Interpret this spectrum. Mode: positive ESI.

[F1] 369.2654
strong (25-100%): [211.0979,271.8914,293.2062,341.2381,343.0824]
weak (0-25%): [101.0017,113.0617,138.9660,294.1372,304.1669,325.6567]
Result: Mass differences fit C2H4 to 341.2381. Fragments with one fitting formula: 113.0617 C6H9O2+. Retention 1.7 min.

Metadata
Acquired on: maXis
Study design: Spectral library of NIH Natural Product Library compounds, each acquired as a single pure compound at 10 µM in methanol by LC-MS/MS. There is no biological comparison; the runs serve as reference spectra.
Preparation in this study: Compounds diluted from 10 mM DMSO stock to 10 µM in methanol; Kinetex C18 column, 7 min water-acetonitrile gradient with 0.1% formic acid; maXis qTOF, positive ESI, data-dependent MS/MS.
Material: natural product library compound MLS000736497
Method: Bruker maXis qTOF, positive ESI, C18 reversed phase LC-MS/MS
Run type: standard
Title: NIH Natural Products Library
